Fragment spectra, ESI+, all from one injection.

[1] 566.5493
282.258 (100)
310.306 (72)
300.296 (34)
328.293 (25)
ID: Composition C36H72NO3+; not identified further. A better scan would help confirm this. Much of the strong signal is not assigned to this ion. Eluted at 23.5 min.

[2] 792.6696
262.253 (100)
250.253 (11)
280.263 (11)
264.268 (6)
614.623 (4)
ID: A weak lead: HexCer 42:2;O2, C48H91NO8, [M+H-H2O]+. Eluted at 23.6 min.

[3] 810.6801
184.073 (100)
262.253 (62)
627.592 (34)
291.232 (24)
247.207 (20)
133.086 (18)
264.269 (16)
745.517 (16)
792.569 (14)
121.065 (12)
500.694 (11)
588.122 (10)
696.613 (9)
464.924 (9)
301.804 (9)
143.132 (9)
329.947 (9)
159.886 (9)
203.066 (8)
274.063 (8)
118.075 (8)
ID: Fragments with one fitting formula: 133.086 C6H13O3+, 121.065 C8H9O+. Commonly read as 133.086 (polyethylene glycol unit), though other structures fit. Formula: undetermined. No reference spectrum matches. Eluted at 23.6 min.

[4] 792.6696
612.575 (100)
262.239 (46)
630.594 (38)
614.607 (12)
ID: Composition C48H90NO7+; not identified further. A better scan would help confirm this. Eluted at 23.6 min.

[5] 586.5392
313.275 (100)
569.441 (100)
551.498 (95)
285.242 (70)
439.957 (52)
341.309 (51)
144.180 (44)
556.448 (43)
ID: Composition C35H72NO5+; not identified further. Eluted at 23.2 min.

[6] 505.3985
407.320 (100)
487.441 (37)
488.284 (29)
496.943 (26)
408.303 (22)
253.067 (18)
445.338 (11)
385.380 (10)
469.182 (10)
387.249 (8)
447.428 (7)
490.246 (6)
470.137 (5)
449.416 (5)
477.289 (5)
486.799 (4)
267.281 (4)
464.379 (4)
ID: Best ion formula, uncertain: C30H53N2O4+. Eluted at 23.2 min.

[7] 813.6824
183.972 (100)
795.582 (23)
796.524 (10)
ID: Best ion formula, uncertain: C47H94N2O6P+. A better scan would help confirm this. Much of the strong signal is not assigned to this ion. Eluted at 23.4 min.

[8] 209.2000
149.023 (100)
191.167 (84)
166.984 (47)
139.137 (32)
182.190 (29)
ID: Neutral losses: HCN to 182.190. Best ion formula, uncertain: C13H25N2+. A better scan would help confirm this. Much of the strong signal is not assigned to this ion. Eluted at 23.0 min.

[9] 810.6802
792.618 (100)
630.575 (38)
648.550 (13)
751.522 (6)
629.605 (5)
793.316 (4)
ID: Composition C48H92NO8+; not identified further. A better scan would help confirm this. Much of the strong signal is not assigned to this ion. Eluted at 23.4 min.

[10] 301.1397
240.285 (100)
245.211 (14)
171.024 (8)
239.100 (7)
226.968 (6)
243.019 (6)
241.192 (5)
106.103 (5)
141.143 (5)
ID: Best ion formula, uncertain: C16H22NaO4+. A better scan would help confirm this. Eluted at 23.5 min.

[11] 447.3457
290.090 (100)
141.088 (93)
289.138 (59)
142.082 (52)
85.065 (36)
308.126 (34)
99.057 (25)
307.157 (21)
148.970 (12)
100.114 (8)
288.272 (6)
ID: Best ion formula, uncertain: C28H47O4+. Much of the strong signal is not assigned to this ion. Eluted at 23.3 min.

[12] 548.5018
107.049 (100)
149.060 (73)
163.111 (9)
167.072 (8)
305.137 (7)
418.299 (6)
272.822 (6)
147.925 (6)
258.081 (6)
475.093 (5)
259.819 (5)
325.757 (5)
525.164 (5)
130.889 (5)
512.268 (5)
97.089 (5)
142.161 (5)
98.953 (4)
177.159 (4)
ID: [M+NH4]+ of C35H62O3; probably Irganox 1076, CCCCCCCCCCCCCCCCCCOC(=O)CCc1cc(C(C)(C)C)c(O)c(C(C)(C)C)c1 or a near isomer. A better scan would help confirm this. Eluted at 23.5 min.
Candidates for C35H62O3 [M+NH4]+, with the chance of each: Irganox 1076, CCCCCCCCCCCCCCCCCCOC(=O)CCc1cc(C(C)(C)C)c(O)c(C(C)(C)C)c1 0.25; none of these 0.75

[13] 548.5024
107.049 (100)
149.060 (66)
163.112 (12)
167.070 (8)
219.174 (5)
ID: [M+NH4]+ of C35H62O3; probably Irganox 1076, CCCCCCCCCCCCCCCCCCOC(=O)CCc1cc(C(C)(C)C)c(O)c(C(C)(C)C)c1 or a near isomer. Likely class: Fatty Acyls. Eluted at 23.3 min.
Candidates for C35H62O3 [M+NH4]+, with the chance of each: Irganox 1076, CCCCCCCCCCCCCCCCCCOC(=O)CCc1cc(C(C)(C)C)c(O)c(C(C)(C)C)c1 0.82; none of these 0.18

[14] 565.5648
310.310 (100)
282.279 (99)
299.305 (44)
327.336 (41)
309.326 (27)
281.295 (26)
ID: [M+H]+ of C36H72N2O2; probably N-[2-(hexadecanoylamino)ethyl]octadecanamide, CCCCCCCCCCCCCCCCCC(=O)NCCNC(=O)CCCCCCCCCCCCCCC or a near isomer. Likely class: Fatty Acyls. Eluted at 22.9 min.
Candidates for C36H72N2O2 [M+H]+, with the chance of each: N-[2-(hexadecanoylamino)ethyl]octadecanamide, CCCCCCCCCCCCCCCCCC(=O)NCCNC(=O)CCCCCCCCCCCCCCC 0.73; none of these 0.27

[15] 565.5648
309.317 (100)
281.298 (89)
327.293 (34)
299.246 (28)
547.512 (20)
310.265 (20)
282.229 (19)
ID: Composition C36H73N2O2+; not identified further. A better scan would help confirm this. Eluted at 22.9 min.

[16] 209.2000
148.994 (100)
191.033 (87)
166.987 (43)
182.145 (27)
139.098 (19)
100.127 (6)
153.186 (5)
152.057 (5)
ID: Best ion formula, uncertain: C13H25N2+. A better scan would help confirm this. Much of the strong signal is not assigned to this ion. Eluted at 23.8 min.

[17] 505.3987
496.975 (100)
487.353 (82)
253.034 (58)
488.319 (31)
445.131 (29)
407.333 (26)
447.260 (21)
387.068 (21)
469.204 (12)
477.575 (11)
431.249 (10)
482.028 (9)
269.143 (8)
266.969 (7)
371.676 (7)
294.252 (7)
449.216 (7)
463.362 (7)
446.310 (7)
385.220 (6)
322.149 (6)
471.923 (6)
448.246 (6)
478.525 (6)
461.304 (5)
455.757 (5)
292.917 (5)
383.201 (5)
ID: Best ion formula, uncertain: C30H53N2O4+. A better scan would help confirm this. Much of the strong signal is not assigned to this ion. Eluted at 23.6 min.

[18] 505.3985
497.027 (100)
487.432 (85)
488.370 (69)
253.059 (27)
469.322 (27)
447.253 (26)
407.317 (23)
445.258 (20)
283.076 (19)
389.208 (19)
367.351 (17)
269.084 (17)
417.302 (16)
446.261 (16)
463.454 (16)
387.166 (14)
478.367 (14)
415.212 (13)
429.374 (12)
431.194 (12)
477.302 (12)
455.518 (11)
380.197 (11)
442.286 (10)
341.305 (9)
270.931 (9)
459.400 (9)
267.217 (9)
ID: Best ion formula, uncertain: C30H53N2O4+. A better scan would help confirm this. Eluted at 22.9 min.

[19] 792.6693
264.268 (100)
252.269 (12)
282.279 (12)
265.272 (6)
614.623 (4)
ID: Likely the lipid HexCer 42:2;O2 (C48H91NO8, [M+H-H2O]+). Eluted at 23.4 min.

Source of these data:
Acquired on: LTQ Velos ETD
Run type: pooled QC
Method: LC-MS/MS lipidomics, positive mode
Study: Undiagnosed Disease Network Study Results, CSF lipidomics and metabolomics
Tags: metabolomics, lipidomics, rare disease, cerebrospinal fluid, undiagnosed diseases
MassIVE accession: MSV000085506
